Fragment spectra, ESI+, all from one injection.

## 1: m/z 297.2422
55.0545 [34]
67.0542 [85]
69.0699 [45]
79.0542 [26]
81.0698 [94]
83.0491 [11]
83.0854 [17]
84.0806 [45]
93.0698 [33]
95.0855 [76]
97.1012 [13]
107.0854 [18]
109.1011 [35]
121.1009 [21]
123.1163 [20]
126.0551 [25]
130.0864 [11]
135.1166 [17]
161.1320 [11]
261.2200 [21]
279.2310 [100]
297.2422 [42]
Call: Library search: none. Formula: undetermined. Losses from the precursor: H2O to 279.2310, 2 H2O to 261.2200. Small ions: 135.1166 C10H15+, 123.1163 C9H15+, 109.1011 C8H13+, 107.0854 C8H11+, 97.1012 C7H13+, 95.0855 C7H11+, 93.0698 C7H9+, 84.0806 C5H10N+, 83.0854 C6H11+, 83.0491 C5H7O+, 81.0698 C6H9+, 79.0542 C6H7+, 69.0699 C5H9+, 67.0542 C5H7+, 55.0545 C4H7+. It comes off at 446 s.

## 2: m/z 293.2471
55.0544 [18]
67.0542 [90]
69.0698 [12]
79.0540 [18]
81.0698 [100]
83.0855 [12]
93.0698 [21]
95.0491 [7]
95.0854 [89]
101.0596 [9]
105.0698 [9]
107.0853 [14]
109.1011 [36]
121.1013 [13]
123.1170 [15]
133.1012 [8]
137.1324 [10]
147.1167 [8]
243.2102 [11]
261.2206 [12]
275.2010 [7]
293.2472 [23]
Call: Tentatively the lipid FA 18:3 methyl ester (C19H32O2, [M+H]+). It comes off at 447 s.
Assigned peaks: m/z 55.0544 C4H7+; m/z 67.0542 C5H7+; m/z 69.0698 C5H9+; m/z 79.0540 C6H7+; m/z 81.0698 C6H9+; m/z 83.0855 C6H11+; m/z 93.0698 C7H9+; m/z 95.0491 C6H7O+; m/z 95.0854 C7H11+; m/z 101.0596 C5H9O2+; m/z 105.0698 C8H9+; m/z 107.0853 C8H11+; m/z 109.1011 C8H13+; m/z 123.1170 C9H15+; m/z 133.1012 C10H13+; m/z 137.1324 C10H17+; m/z 147.1167 C11H15+; m/z 243.2102 C18H27+ loss of CH6O2; m/z 261.2206 C18H29O+ loss of CH4O; m/z 293.2472 precursor

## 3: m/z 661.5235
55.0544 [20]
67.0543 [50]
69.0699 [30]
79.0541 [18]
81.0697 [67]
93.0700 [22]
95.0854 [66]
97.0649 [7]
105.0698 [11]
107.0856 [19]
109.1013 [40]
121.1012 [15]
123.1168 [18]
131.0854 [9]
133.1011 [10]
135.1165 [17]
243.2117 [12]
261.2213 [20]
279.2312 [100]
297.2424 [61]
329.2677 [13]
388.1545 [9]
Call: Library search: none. Formula candidates: C37H73O9+ 0.84. Top candidate: [M+H]+ of C37H72O9. Assuming C37H73O9+: fragment formulas: 329.2677 C19H37O4+, 297.2424 C18H33O3+, 279.2312 C18H31O2+, 261.2213 C18H29O+, 135.1165 C10H15+, 133.1011 C10H13+, 131.0854 C10H11+, 123.1168 C9H15+, 109.1013 C8H13+, 107.0856 C8H11+, 105.0698 C8H9+, 97.0649 C6H9O+, 95.0854 C7H11+, 93.0700 C7H9+, 81.0697 C6H9+, 79.0541 C6H7+, 69.0699 C5H9+, 67.0543 C5H7+, 55.0544 C4H7+. It comes off at 447 s.

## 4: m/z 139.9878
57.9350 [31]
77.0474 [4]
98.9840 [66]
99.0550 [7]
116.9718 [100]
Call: Reads as inorganic or metal-containing ion. It comes off at 447 s.

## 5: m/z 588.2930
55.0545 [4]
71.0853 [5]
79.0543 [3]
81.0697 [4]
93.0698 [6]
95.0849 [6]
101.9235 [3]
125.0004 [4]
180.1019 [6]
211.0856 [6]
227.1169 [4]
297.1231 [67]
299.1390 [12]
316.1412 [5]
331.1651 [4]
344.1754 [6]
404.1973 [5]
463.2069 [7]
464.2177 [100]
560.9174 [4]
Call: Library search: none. Formula: undetermined. Small ions: 95.0849 C7H11+, 93.0698 C7H9+. It comes off at 448 s.

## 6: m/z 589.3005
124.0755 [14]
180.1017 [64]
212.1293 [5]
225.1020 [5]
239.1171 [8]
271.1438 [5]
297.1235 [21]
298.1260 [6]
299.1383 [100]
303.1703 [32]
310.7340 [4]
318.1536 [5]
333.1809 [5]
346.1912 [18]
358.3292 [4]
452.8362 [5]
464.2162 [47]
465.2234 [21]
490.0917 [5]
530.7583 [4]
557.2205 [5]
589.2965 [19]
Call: Tentatively C=CC1=C(C)C(Cc2[nH]c(Cc3[nH]c(C=C4NC(=O)C(C)=C4CC)c(C)c3CCC(=O)O)c(CCC(=O)O)c2C)NC1=O or a related isomer (C33H40N4O6, [M+H]+). Likely class: Tetrapyrroles and derivatives. It comes off at 450 s.
Assigned peaks: m/z 124.0755 C7H10NO+; m/z 180.1017 C10H14NO2+; m/z 225.1020 C14H13N2O+; m/z 239.1171 C15H15N2O+; m/z 271.1438 C16H19N2O2+; m/z 297.1235 C17H17N2O3+; m/z 299.1383 C17H19N2O3+; m/z 303.1703 C17H23N2O3+; m/z 333.1809 C18H25N2O4+; m/z 346.1912 C22H24N3O+; m/z 464.2162 C26H30N3O5+; m/z 465.2234 C26H31N3O5+•; m/z 589.2965 precursor

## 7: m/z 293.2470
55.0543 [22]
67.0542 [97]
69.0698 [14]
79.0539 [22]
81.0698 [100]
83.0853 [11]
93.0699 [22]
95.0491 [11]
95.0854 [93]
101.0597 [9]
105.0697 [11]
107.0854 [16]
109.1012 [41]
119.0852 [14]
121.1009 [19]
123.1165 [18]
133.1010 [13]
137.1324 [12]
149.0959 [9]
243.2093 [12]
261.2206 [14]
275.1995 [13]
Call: Tentatively the lipid FA 18:3 methyl ester (C19H32O2, [M+H]+). It comes off at 451 s.
Assigned peaks: m/z 55.0543 C4H7+; m/z 67.0542 C5H7+; m/z 69.0698 C5H9+; m/z 79.0539 C6H7+; m/z 81.0698 C6H9+; m/z 83.0853 C6H11+; m/z 93.0699 C7H9+; m/z 95.0491 C6H7O+; m/z 95.0854 C7H11+; m/z 101.0597 C5H9O2+; m/z 105.0697 C8H9+; m/z 107.0854 C8H11+; m/z 109.1012 C8H13+; m/z 119.0852 C9H11+; m/z 123.1165 C9H15+; m/z 133.1010 C10H13+; m/z 137.1324 C10H17+; m/z 149.0959 C10H13O+; m/z 243.2093 C18H27+ loss of CH6O2; m/z 261.2206 C18H29O+ loss of CH4O

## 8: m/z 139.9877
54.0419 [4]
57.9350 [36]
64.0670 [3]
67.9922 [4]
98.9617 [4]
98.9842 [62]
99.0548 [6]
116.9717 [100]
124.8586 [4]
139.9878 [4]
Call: Reads as inorganic or metal-containing ion. It comes off at 451 s.

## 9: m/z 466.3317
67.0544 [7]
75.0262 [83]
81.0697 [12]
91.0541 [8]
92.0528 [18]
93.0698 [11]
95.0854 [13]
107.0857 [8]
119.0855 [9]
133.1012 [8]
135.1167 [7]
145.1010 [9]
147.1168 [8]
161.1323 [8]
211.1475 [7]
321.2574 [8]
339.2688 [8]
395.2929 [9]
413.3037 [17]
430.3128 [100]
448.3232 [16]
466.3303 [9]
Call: Likely formula C27H47NO3S ([M+H]+, ion C27H48NO3S+). Likely class: Steroids and steroid derivatives. It comes off at 453 s.
Assigned peaks: m/z 67.0544 C5H7+; m/z 75.0262 C3H7S+; m/z 81.0697 C6H9+; m/z 91.0541 C7H7+; m/z 92.0528 C3H10NS+; m/z 93.0698 C7H9+; m/z 95.0854 C7H11+; m/z 107.0857 C8H11+; m/z 119.0855 C9H11+; m/z 133.1012 C10H13+; m/z 135.1167 C10H15+; m/z 145.1010 C11H13+; m/z 147.1168 C11H15+; m/z 161.1323 C12H17+; m/z 211.1475 C16H19+; m/z 321.2574 C24H33+; m/z 339.2688 C24H35O+; m/z 430.3128 C27H44NOS+ loss of 2 H2O; m/z 448.3232 C27H46NO2S+ loss of H2O; m/z 466.3303 precursor
Candidates for C27H47NO3S [M+H]+, with the chance of each: CSCCNC(=O)CCC(C)C1CCC2C3CCC4CC(O)CCC4(C)C3CC(O)C12C, p=16%; CSCCNC(=O)CCC(C)C1CCC2C3C(O)CC4CC(O)CCC4(C)C3CCC12C, p=11%; CSCCNC(=O)CCC(C)C1CCC2C3CC(O)C4CC(O)CCC4(C)C3CCC12C (in silico), p=3%; none of these, p=70%

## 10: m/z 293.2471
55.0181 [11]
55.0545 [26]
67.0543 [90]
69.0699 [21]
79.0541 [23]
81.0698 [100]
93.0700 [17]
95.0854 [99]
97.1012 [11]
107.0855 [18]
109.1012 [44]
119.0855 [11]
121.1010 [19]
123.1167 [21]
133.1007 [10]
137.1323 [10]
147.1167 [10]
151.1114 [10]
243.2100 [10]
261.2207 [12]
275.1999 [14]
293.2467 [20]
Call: Tentatively the lipid FA 18:3 methyl ester (C19H32O2, [M+H]+). It comes off at 454 s.
Assigned peaks: m/z 55.0181 C3H3O+; m/z 55.0545 C4H7+; m/z 67.0543 C5H7+; m/z 69.0699 C5H9+; m/z 79.0541 C6H7+; m/z 81.0698 C6H9+; m/z 93.0700 C7H9+; m/z 95.0854 C7H11+; m/z 97.1012 C7H13+; m/z 107.0855 C8H11+; m/z 109.1012 C8H13+; m/z 119.0855 C9H11+; m/z 123.1167 C9H15+; m/z 133.1007 C10H13+; m/z 137.1323 C10H17+; m/z 147.1167 C11H15+; m/z 151.1114 C10H15O+; m/z 243.2100 C18H27+ loss of CH6O2; m/z 261.2207 C18H29O+ loss of CH4O; m/z 293.2467 precursor

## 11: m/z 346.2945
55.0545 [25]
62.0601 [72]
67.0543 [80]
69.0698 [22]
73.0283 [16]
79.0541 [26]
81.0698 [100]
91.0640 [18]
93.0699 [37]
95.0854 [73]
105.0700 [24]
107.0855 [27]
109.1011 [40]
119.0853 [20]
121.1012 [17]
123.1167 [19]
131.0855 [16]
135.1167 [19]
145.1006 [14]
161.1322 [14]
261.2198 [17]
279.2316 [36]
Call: Likely formula C19H39NO4 ([M+H]+, ion C19H40NO4+). It comes off at 454 s.
Assigned peaks: m/z 55.0545 C4H7+; m/z 62.0601 C2H8NO+; m/z 67.0543 C5H7+; m/z 69.0698 C5H9+; m/z 73.0283 C3H5O2+; m/z 79.0541 C6H7+; m/z 81.0698 C6H9+; m/z 93.0699 C7H9+; m/z 95.0854 C7H11+; m/z 105.0700 C8H9+; m/z 107.0855 C8H11+; m/z 109.1011 C8H13+; m/z 119.0853 C9H11+; m/z 123.1167 C9H15+; m/z 131.0855 C10H11+; m/z 135.1167 C10H15+; m/z 145.1006 C11H13+; m/z 161.1322 C12H17+; m/z 261.2198 C18H29O+ loss of CH11NO3; m/z 279.2316 C18H31O2+ loss of CH9NO2

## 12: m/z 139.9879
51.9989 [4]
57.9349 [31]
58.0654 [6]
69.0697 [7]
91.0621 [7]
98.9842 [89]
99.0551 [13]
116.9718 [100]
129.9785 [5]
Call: Reads as inorganic or metal-containing ion. This scan alone may not settle the call. It comes off at 455 s.

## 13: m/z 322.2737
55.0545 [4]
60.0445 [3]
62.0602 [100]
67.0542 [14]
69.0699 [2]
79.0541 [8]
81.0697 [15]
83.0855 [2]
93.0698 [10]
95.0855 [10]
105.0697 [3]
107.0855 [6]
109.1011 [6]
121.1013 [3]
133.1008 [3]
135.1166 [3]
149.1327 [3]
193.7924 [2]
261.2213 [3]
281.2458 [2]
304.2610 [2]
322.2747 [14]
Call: Tentatively the lipid NAE 18:3 (C20H35NO2, [M+H]+). It comes off at 458 s.
Assigned peaks: m/z 55.0545 C4H7+; m/z 62.0602 C2H8NO+; m/z 67.0542 C5H7+; m/z 79.0541 C6H7+; m/z 81.0697 C6H9+; m/z 93.0698 C7H9+; m/z 95.0855 C7H11+; m/z 107.0855 C8H11+; m/z 109.1011 C8H13+; m/z 322.2747 precursor

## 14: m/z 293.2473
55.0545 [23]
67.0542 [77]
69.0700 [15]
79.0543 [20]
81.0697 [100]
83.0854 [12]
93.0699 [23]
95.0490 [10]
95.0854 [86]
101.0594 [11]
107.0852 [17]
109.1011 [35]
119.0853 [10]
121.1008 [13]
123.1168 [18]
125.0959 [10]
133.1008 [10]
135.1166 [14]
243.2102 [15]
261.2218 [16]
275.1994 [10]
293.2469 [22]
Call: Tentatively the lipid FA 18:3 methyl ester (C19H32O2, [M+H]+). It comes off at 459 s.
Assigned peaks: m/z 55.0545 C4H7+; m/z 67.0542 C5H7+; m/z 69.0700 C5H9+; m/z 79.0543 C6H7+; m/z 81.0697 C6H9+; m/z 83.0854 C6H11+; m/z 93.0699 C7H9+; m/z 95.0490 C6H7O+; m/z 95.0854 C7H11+; m/z 101.0594 C5H9O2+; m/z 107.0852 C8H11+; m/z 109.1011 C8H13+; m/z 119.0853 C9H11+; m/z 123.1168 C9H15+; m/z 125.0959 C8H13O+; m/z 133.1008 C10H13+; m/z 135.1166 C10H15+; m/z 243.2102 C18H27+ loss of CH6O2; m/z 261.2218 C18H29O+ loss of CH4O; m/z 293.2469 precursor

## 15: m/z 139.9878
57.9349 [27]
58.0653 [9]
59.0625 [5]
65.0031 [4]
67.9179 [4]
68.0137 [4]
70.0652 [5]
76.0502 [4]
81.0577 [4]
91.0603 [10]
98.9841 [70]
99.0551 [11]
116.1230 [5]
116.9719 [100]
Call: Reads as inorganic or metal-containing ion. It comes off at 459 s.

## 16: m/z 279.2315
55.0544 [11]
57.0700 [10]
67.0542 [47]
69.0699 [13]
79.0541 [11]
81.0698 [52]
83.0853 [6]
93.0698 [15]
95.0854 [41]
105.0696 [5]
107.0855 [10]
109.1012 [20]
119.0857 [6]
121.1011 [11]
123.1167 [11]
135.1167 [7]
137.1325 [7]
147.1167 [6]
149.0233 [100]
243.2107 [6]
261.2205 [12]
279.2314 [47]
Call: Composition C18H31O2+; not identified further. Likely class: Fatty Acyls. It comes off at 460 s.
Assigned peaks: m/z 55.0544 C4H7+; m/z 57.0700 C4H9+; m/z 67.0542 C5H7+; m/z 69.0699 C5H9+; m/z 79.0541 C6H7+; m/z 81.0698 C6H9+; m/z 83.0853 C6H11+; m/z 93.0698 C7H9+; m/z 95.0854 C7H11+; m/z 105.0696 C8H9+; m/z 107.0855 C8H11+; m/z 109.1012 C8H13+; m/z 119.0857 C9H11+; m/z 123.1167 C9H15+; m/z 135.1167 C10H15+; m/z 137.1325 C10H17+; m/z 147.1167 C11H15+; m/z 243.2107 C18H27+ loss of 2 H2O; m/z 261.2205 C18H29O+ loss of H2O; m/z 279.2314 precursor

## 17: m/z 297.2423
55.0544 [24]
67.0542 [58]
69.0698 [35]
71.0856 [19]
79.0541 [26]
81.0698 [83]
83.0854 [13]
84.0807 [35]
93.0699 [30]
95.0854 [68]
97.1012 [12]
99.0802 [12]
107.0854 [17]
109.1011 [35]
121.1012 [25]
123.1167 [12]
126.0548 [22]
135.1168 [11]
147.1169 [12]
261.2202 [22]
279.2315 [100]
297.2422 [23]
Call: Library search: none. Formula: undetermined. Losses from the precursor: H2O to 279.2315, 2 H2O to 261.2202. Small ions: 135.1168 C10H15+, 123.1167 C9H15+, 109.1011 C8H13+, 107.0854 C8H11+, 99.0802 C6H11O+, 97.1012 C7H13+, 95.0854 C7H11+, 93.0699 C7H9+, 84.0807 C5H10N+, 83.0854 C6H11+, 81.0698 C6H9+, 79.0541 C6H7+, 71.0856 C5H11+, 69.0698 C5H9+, 67.0542 C5H7+, 55.0544 C4H7+. It comes off at 461 s.

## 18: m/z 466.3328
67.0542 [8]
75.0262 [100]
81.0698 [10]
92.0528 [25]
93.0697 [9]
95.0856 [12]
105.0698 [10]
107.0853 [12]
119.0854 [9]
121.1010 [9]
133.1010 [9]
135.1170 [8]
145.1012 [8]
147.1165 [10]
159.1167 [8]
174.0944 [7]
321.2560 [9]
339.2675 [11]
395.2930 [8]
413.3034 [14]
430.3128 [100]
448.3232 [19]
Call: Likely formula C27H47NO3S ([M+H]+, ion C27H48NO3S+). Likely class: Steroids and steroid derivatives. It comes off at 461 s.
Assigned peaks: m/z 67.0542 C5H7+; m/z 75.0262 C3H7S+; m/z 81.0698 C6H9+; m/z 92.0528 C3H10NS+; m/z 93.0697 C7H9+; m/z 95.0856 C7H11+; m/z 105.0698 C8H9+; m/z 107.0853 C8H11+; m/z 119.0854 C9H11+; m/z 133.1010 C10H13+; m/z 135.1170 C10H15+; m/z 145.1012 C11H13+; m/z 147.1165 C11H15+; m/z 159.1167 C12H15+; m/z 174.0944 C8H16NOS+; m/z 321.2560 C24H33+; m/z 339.2675 C24H35O+; m/z 430.3128 C27H44NOS+ loss of 2 H2O; m/z 448.3232 C27H46NO2S+ loss of H2O
Candidates for C27H47NO3S [M+H]+, with the chance of each: CSCCNC(=O)CCC(C)C1CCC2C3CCC4CC(O)CCC4(C)C3CC(O)C12C, p=16%; CSCCNC(=O)CCC(C)C1CCC2C3C(O)CC4CC(O)CCC4(C)C3CCC12C, p=11%; CSCCNC(=O)CCC(C)C1CCC2C3CC(O)C4CC(O)CCC4(C)C3CCC12C (in silico), p=3%; none of these, p=70%

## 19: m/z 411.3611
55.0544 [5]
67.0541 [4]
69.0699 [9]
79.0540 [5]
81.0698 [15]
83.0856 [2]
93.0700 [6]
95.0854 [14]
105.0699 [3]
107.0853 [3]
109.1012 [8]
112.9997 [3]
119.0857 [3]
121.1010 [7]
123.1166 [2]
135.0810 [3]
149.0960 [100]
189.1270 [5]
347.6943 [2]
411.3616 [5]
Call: Likely formula C29H46O ([M+H]+, ion C29H47O+). Likely class: Prenol lipids. It comes off at 462 s.
Assigned peaks: m/z 55.0544 C4H7+; m/z 67.0541 C5H7+; m/z 69.0699 C5H9+; m/z 79.0540 C6H7+; m/z 81.0698 C6H9+; m/z 93.0700 C7H9+; m/z 95.0854 C7H11+; m/z 109.1012 C8H13+; m/z 149.0960 C10H13O+; m/z 189.1270 C13H17O+; m/z 411.3616 precursor
Candidates for C29H46O [M+H]+, with the chance of each: CC(C)=CCCC(C)CCCC(C)=CCCC1(C)CCc2cc(C)c(C)c(C)c2O1, p=13%; CC(C)=CCCC(C)=CCCC(C)CCCC1(C)CCc2c(C)cc(C)c(C)c2O1 (in silico), p=7%; none of these, p=80%

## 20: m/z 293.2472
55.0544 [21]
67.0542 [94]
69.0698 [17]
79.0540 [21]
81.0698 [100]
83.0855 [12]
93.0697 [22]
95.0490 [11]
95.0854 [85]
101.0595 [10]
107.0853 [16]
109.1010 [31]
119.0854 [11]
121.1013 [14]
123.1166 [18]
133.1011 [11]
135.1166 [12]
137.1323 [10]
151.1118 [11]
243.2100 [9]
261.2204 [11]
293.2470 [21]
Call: Tentatively the lipid FA 18:3 methyl ester (C19H32O2, [M+H]+). It comes off at 462 s.
Assigned peaks: m/z 55.0544 C4H7+; m/z 67.0542 C5H7+; m/z 69.0698 C5H9+; m/z 79.0540 C6H7+; m/z 81.0698 C6H9+; m/z 83.0855 C6H11+; m/z 93.0697 C7H9+; m/z 95.0490 C6H7O+; m/z 95.0854 C7H11+; m/z 101.0595 C5H9O2+; m/z 107.0853 C8H11+; m/z 109.1010 C8H13+; m/z 119.0854 C9H11+; m/z 123.1166 C9H15+; m/z 133.1011 C10H13+; m/z 135.1166 C10H15+; m/z 137.1323 C10H17+; m/z 151.1118 C10H15O+; m/z 243.2100 C18H27+ loss of CH6O2; m/z 261.2204 C18H29O+ loss of CH4O; m/z 293.2470 precursor

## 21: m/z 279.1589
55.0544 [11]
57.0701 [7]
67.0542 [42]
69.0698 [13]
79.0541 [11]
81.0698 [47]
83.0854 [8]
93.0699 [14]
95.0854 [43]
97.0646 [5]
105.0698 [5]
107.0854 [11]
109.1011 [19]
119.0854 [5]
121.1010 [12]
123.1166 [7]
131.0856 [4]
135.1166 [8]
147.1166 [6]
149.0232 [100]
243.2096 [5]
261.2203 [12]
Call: Tentatively Dibutyl phthalate, CCCCOC(=O)c1ccccc1C(=O)OCCCC or a related isomer (C16H22O4, [M+H]+). Likely class: Benzene and substituted derivatives. It comes off at 462 s.
Assigned peaks: m/z 55.0544 C4H7+; m/z 57.0701 C4H9+; m/z 67.0542 C5H7+; m/z 69.0698 C5H9+; m/z 79.0541 C6H7+; m/z 81.0698 C6H9+; m/z 83.0854 C6H11+; m/z 93.0699 C7H9+; m/z 95.0854 C7H11+; m/z 97.0646 C6H9O+; m/z 105.0698 C8H9+; m/z 107.0854 C8H11+; m/z 109.1011 C8H13+; m/z 119.0854 C9H11+; m/z 123.1166 C9H15+; m/z 131.0856 C10H11+; m/z 135.1166 C10H15+; m/z 147.1166 C11H15+; m/z 149.0232 C8H5O3+
Candidates for C16H22O4 [M+H]+, with the chance of each: Dibutyl phthalate, CCCCOC(=O)c1ccccc1C(=O)OCCCC, p=66%; Diisobutyl phthalate, CC(C)COC(=O)c1ccccc1C(=O)OCC(C)C, p=6%; none of these, p=28%

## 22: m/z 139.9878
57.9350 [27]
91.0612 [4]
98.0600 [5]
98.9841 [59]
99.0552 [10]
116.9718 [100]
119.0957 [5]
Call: Reads as inorganic or metal-containing ion. This scan alone may not settle the call. It comes off at 463 s.

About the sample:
Organism: Mus musculus
MS platform: Q Exactive
This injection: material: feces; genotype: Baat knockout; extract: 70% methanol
Data set: BAAT knockout mouse metabolome
Tags: Mouse, bile acid, BAAT
